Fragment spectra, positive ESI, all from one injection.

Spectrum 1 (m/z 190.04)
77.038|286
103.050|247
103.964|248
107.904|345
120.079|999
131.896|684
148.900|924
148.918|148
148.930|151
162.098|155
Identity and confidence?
Likely inorganic or metal-containing ion. A better scan would help confirm this. Retention 6.3 min.

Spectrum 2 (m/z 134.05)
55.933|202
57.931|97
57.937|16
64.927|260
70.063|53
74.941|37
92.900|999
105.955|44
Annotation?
Likely inorganic or metal-containing ion. Retention 6.3 min.

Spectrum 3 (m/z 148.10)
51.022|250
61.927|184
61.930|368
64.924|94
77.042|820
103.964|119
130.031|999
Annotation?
Likely inorganic or metal-containing ion. A better scan would help confirm this. Retention 6.3 min.

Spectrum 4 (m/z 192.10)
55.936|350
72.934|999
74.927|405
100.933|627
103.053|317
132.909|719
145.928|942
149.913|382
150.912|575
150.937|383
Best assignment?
Likely inorganic or metal-containing ion. A better scan would help confirm this. Retention 6.3 min.

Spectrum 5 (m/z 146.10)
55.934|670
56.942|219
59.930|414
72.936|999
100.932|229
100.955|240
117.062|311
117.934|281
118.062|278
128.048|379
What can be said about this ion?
Likely inorganic or metal-containing ion. A better scan would help confirm this. Retention 6.3 min.

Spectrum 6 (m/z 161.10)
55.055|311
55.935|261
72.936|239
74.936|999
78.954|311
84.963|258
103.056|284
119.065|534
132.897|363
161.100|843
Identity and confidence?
Likely inorganic or metal-containing ion. A better scan would help confirm this. Retention 6.3 min.

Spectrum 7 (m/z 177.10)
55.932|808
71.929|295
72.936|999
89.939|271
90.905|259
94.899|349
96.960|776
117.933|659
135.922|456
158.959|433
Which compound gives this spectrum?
Likely inorganic or metal-containing ion. Retention 6.3 min.

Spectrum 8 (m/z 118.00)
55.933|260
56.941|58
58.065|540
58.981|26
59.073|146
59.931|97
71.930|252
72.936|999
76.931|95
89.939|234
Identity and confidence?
Likely inorganic or metal-containing ion. Retention 6.3 min.

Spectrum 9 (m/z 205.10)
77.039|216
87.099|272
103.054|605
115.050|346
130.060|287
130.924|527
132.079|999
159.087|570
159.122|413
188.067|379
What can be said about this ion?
Possibly a dimer of the ion at 103.054. No formula scored well. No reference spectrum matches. Retention 6.3 min.

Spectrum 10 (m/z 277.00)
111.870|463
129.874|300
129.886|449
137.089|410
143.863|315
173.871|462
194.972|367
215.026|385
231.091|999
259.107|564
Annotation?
Likely inorganic or metal-containing ion. A better scan would help confirm this. Retention 6.3 min.

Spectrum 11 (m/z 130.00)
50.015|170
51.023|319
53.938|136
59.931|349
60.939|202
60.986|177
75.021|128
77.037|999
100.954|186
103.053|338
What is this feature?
Likely inorganic or metal-containing ion. A better scan would help confirm this. Retention 6.3 min.

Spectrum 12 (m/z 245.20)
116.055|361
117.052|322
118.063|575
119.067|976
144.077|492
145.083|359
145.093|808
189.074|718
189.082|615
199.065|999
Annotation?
Likely inorganic or metal-containing ion. A better scan would help confirm this. Retention 6.3 min.

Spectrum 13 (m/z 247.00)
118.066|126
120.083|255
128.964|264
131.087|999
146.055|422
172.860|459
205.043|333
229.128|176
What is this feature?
Likely inorganic or metal-containing ion. A better scan would help confirm this. Retention 6.3 min.

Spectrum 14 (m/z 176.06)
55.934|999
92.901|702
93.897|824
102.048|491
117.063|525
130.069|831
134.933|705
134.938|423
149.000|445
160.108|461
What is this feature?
Likely inorganic or metal-containing ion. A better scan would help confirm this. Retention 6.3 min.

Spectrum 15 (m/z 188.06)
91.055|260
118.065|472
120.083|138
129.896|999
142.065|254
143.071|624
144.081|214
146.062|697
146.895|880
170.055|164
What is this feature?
Likely inorganic or metal-containing ion. A better scan would help confirm this. Retention 6.3 min.

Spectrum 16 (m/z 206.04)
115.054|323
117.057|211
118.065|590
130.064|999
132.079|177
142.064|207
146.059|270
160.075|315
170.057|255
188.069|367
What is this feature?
No formula scored well. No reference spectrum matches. Retention 6.3 min.

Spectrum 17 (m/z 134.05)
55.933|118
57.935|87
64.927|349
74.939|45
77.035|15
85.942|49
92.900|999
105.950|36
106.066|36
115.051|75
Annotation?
Likely inorganic or metal-containing ion. Retention 6.3 min.

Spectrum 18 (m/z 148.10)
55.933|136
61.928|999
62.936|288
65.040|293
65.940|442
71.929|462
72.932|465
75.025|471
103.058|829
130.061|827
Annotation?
Likely inorganic or metal-containing ion. A better scan would help confirm this. Retention 6.3 min.

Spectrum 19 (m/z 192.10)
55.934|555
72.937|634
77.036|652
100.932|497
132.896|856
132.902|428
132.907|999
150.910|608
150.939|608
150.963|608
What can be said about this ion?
Likely inorganic or metal-containing ion. A better scan would help confirm this. Retention 6.4 min.

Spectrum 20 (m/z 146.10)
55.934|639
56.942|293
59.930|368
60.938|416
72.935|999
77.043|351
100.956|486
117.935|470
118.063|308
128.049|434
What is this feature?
Likely inorganic or metal-containing ion. Retention 6.4 min.

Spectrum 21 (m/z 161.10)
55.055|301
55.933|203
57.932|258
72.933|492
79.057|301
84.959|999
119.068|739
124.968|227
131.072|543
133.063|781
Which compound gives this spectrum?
Likely inorganic or metal-containing ion. A better scan would help confirm this. Retention 6.4 min.

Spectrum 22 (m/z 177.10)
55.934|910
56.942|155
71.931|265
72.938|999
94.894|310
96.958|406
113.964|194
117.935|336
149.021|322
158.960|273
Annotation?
Likely inorganic or metal-containing ion. A better scan would help confirm this. Retention 6.4 min.

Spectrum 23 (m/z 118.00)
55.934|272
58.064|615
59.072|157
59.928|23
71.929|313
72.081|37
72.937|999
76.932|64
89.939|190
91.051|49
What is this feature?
Likely inorganic or metal-containing ion. Retention 6.4 min.

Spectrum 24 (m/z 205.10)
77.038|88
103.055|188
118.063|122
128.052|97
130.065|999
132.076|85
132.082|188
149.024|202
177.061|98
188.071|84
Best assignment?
No formula scored well. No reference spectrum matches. Retention 6.4 min.

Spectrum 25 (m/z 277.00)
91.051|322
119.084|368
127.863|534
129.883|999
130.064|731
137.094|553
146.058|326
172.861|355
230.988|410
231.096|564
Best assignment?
Likely inorganic or metal-containing ion. A better scan would help confirm this. Retention 6.4 min.

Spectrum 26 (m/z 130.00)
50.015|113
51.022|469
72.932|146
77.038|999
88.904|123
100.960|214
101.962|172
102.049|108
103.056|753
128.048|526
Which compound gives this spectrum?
Likely inorganic or metal-containing ion. A better scan would help confirm this. Retention 6.4 min.

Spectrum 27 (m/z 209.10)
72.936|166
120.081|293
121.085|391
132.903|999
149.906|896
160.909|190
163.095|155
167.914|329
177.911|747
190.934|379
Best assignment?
Likely inorganic or metal-containing ion. A better scan would help confirm this. The spectrum may be mixed. Retention 6.4 min.

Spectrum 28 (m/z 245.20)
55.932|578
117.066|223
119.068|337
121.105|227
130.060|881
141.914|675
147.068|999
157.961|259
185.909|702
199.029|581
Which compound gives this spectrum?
Likely inorganic or metal-containing ion. A better scan would help confirm this. Retention 6.4 min.

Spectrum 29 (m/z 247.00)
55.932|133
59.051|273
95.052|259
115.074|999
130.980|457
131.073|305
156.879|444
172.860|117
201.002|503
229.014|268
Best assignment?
Likely inorganic or metal-containing ion. A better scan would help confirm this. Retention 6.4 min.

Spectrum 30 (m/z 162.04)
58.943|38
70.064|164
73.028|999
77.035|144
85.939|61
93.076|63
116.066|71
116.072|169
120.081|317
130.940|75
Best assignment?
No formula scored well. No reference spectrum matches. Retention 6.4 min.

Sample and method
Organism or sample type: Mus musculus
Acquired on: ABI Sciex 5600 TripleTOF
Material: serum
Genotype: wild type
Treatment: PCB126
Title: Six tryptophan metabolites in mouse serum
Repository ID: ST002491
